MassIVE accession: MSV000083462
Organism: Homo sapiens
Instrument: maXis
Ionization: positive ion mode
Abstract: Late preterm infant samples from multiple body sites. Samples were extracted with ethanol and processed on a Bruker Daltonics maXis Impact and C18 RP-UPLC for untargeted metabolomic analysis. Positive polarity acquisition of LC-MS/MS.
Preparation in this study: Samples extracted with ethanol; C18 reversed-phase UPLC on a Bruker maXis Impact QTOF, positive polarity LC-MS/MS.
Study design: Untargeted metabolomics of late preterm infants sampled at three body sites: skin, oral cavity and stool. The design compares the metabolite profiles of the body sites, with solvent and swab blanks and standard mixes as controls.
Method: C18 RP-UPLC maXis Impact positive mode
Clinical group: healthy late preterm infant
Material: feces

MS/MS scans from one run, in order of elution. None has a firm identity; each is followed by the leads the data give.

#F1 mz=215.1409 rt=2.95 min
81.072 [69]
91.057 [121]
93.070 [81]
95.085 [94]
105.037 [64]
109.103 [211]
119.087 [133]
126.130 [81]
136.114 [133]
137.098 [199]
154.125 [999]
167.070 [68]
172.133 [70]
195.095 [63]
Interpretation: Ion formula probably C10H19N2O3+. Much of the strong signal is not assigned to this ion.

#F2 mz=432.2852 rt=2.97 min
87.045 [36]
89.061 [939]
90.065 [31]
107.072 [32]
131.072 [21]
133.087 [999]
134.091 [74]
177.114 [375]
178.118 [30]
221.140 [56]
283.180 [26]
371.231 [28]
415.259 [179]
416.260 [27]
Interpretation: [M+NH4]+ of C18H38O10, probably Nonaethylene glycol, OCCOCCOCCOCCOCCOCCOCCOCCOCCO.
Chance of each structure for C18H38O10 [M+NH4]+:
Nonaethylene glycol, OCCOCCOCCOCCOCCOCCOCCOCCOCCO (88%)
something else (12%)
Peak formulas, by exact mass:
m/z 415.259 C18H39O10+
m/z 221.140 C10H21O5+
m/z 177.114 C8H17O4+
m/z 133.087 C6H13O3+
m/z 89.061 C4H9O2+

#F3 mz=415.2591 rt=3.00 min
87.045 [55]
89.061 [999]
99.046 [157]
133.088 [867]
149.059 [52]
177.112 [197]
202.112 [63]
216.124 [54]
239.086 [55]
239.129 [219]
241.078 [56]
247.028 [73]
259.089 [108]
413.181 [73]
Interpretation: [M+H]+ of C18H38O10, probably Nonaethylene glycol, OCCOCCOCCOCCOCCOCCOCCOCCOCCO.
Chance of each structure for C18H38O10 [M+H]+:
Nonaethylene glycol, OCCOCCOCCOCCOCCOCCOCCOCCOCCO (76%)
something else (24%)
Peak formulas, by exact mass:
m/z 177.112 C8H17O4+
m/z 149.059 C9H9O2+
m/z 133.088 C6H13O3+
m/z 99.046 C5H7O2+
m/z 89.061 C4H9O2+
m/z 87.045 C4H7O2+

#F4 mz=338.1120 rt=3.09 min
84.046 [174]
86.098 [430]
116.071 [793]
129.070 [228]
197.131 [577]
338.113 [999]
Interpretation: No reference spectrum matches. Tentative formulas, best first: C11H21N3O7P+ 0.15. By mass alone: 116.071 C5H10NO2+, 86.098 C5H12N+, 84.046 C4H6NO+. Possible markers: 86.098 (leucine or isoleucine immonium), 84.046 (glutamate or glutamine fragment).

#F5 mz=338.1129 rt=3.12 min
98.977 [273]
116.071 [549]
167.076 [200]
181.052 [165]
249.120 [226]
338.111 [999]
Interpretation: Ion formula probably C18H18NaO5+. What was isolated is the M+1 isotope of that ion.

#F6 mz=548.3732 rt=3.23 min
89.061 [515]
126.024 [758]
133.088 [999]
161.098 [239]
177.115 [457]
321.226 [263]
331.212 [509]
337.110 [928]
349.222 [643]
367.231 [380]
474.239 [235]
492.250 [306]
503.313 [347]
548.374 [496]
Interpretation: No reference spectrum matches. Formula: undetermined. Neutral losses: C2H7N to 503.313. By mass alone: 89.061 C4H9O2+. Possible markers: 89.061 (polyethylene glycol unit).

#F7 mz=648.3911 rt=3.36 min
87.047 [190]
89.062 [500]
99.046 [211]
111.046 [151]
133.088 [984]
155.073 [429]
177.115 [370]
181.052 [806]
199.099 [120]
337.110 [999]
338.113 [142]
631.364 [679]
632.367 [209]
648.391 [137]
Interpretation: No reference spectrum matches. Formula: undetermined. Neutral losses: NH3 to 631.364. By mass alone: 99.046 C5H7O2+.

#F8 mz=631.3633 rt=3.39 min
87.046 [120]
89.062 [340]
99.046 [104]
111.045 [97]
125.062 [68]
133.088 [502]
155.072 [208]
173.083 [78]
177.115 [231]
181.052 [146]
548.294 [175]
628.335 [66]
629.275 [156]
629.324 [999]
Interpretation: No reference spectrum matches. Formula: undetermined. By mass alone: 125.062 C7H9O2+, 89.062 C4H9O2+, 87.046 C4H7O2+. Possible markers: 89.062 (polyethylene glycol unit).

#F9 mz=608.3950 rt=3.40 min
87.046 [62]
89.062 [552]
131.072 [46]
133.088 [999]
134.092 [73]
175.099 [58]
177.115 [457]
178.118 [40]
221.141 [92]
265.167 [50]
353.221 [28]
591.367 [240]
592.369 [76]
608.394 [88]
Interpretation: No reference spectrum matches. Formula: undetermined. Neutral losses: NH3 to 591.367. By mass alone: 89.062 C4H9O2+. Possible markers: 89.062 (polyethylene glycol unit).

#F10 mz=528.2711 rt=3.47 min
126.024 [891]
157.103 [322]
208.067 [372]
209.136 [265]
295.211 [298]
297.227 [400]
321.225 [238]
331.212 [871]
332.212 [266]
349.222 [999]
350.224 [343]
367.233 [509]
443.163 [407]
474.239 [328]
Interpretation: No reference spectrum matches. Formula: undetermined. Neutral losses: 3 H2O to 474.239.

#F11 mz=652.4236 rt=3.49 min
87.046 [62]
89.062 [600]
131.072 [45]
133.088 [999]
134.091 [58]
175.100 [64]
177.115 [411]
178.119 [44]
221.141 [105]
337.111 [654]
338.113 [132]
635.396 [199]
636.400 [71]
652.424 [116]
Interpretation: Ion formula probably C32H62NO12+. This spectrum alone may not be enough to confirm it.
Peak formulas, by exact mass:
m/z 652.424 precursor
m/z 635.396 C32H59O12+
m/z 131.072 C6H11O3+

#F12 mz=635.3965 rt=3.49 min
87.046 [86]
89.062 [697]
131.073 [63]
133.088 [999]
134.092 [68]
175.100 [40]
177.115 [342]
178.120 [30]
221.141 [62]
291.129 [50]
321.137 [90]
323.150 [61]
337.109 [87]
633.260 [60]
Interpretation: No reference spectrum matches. Formula: undetermined. By mass alone: 89.062 C4H9O2+, 87.046 C4H7O2+. Possible markers: 89.062 (polyethylene glycol unit).

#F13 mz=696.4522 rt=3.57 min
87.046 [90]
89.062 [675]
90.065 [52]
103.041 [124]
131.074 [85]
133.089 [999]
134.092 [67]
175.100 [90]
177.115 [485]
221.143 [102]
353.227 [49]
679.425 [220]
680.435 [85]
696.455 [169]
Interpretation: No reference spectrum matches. Formula: undetermined. Neutral losses: NH3 to 679.425. By mass alone: 87.046 C4H7O2+.

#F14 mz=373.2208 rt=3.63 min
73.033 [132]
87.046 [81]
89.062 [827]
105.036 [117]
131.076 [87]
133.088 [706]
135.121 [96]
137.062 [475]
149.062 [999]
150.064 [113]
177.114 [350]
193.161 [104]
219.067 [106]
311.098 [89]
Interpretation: Ion C19H33O7+, likely [M+H]+ of C19H32O7; structure open. A better scan would help confirm this.
Peak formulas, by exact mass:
m/z 193.161 C13H21O+
m/z 177.114 C8H17O4+
m/z 133.088 C6H13O3+
m/z 89.062 C4H9O2+
m/z 87.046 C4H7O2+

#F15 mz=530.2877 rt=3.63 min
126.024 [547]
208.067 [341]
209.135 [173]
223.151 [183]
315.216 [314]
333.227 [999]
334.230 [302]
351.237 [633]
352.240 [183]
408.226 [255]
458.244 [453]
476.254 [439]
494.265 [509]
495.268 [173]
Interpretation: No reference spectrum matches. Formula: undetermined. Neutral losses: 2 H2O to 494.265, 3 H2O to 476.254.

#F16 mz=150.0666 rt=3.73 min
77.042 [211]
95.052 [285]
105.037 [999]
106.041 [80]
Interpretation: Ion C7H8N3O+, likely [M+H]+ of C7H7N3O; structure open. Much of the strong signal is not assigned to this ion.

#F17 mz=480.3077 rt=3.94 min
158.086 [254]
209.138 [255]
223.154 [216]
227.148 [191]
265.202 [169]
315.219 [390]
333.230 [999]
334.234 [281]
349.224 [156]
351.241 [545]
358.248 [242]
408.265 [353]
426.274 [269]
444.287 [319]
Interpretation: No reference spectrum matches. Formula: undetermined. Neutral losses: 2 H2O to 444.287, 3 H2O to 426.274.

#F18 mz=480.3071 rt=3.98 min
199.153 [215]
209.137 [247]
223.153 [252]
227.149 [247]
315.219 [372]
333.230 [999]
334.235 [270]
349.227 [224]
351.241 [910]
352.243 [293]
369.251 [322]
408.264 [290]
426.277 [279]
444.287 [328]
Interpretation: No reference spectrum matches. Formula: undetermined. Neutral losses: 2 H2O to 444.287, 3 H2O to 426.277.

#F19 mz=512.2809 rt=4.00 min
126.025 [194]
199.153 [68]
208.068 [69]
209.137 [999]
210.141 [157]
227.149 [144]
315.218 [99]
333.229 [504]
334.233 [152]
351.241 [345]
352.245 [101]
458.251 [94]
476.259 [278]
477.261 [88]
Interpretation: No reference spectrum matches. Tentative formulas, best first: C25H42N3O6S+ 0.17. Neutral losses: 2 H2O to 476.259.

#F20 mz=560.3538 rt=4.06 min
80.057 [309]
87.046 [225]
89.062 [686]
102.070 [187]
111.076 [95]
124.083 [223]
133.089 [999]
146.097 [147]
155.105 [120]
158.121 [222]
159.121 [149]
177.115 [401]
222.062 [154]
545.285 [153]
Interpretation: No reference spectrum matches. Formula: undetermined. By mass alone: 87.046 C4H7O2+.

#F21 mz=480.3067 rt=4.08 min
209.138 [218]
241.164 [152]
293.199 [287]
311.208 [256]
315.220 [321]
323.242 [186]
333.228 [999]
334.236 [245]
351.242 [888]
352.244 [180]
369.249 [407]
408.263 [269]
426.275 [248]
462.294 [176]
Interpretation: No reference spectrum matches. Tentative formulas, best first: C25H42N3O6+ 0.14. Neutral losses: H2O to 462.294, 3 H2O to 426.275.

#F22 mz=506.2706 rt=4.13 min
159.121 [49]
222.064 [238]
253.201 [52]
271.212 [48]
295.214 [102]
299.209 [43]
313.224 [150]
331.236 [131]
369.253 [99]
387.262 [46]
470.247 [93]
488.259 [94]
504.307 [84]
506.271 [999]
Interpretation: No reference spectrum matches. Tentative formulas, best first: C26H40N3O5S+ 0.13. Neutral losses: H2O to 488.259, 2 H2O to 470.247.

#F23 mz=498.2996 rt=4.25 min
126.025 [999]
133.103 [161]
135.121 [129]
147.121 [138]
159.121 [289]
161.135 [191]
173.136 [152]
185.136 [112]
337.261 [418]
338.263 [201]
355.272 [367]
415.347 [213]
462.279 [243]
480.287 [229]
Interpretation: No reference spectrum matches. Tentative formulas, best first: C25H44N3O5S+ 0.31. Neutral losses: H2O to 480.287, 2 H2O to 462.279.

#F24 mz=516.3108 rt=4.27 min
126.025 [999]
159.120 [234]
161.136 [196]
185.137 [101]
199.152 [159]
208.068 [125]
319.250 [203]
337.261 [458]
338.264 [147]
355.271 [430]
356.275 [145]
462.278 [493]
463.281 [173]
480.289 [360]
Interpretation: Ion formula probably C26H47NO7P+. A better scan would help confirm this.
Chance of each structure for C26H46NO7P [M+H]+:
N-(2-phosphonoethyl)cholamide, CC(CCC(=O)NCCP(=O)(O)O)C1CCC2C3C(O)CC4CC(O)CCC4(C)C3CC(O)C12C (27%)
CCP(=O)(O)ONC(=O)CCC(C)C1CCC2C3C(O)CC4CC(O)CCC4(C)C3CC(O)C12C (9%)
something else (64%)
Peak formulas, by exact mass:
m/z 480.289 C26H43NO5P+
m/z 462.278 C26H41NO4P+

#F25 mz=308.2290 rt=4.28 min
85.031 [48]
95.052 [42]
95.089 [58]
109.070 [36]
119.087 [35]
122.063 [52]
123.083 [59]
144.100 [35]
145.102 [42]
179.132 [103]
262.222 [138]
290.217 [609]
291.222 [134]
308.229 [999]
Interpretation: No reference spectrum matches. Formula: undetermined. Neutral losses: H2O to 290.217, CH2O2 to 262.222.

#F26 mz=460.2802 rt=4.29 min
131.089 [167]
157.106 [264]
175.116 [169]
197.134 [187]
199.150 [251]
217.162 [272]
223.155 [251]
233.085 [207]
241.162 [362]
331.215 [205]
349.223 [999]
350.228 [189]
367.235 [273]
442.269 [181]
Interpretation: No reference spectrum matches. Formula: undetermined. Neutral losses: H2O to 442.269.

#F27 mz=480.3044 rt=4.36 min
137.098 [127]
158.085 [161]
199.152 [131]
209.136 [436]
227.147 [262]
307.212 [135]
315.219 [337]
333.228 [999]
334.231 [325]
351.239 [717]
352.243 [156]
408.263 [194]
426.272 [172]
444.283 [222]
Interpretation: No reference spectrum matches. Formula: undetermined. Neutral losses: 2 H2O to 444.283, 3 H2O to 426.272.

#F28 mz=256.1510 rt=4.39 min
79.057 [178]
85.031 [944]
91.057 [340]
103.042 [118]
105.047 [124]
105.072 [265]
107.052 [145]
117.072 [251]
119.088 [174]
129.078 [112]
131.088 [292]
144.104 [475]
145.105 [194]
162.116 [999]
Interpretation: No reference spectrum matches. Formula: undetermined.

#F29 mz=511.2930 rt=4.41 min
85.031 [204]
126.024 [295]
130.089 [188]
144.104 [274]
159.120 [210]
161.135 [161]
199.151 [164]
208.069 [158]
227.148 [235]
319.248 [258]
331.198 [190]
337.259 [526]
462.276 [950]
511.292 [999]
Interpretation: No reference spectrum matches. Formula: undetermined. By mass alone: 144.104 C7H14NO2+.
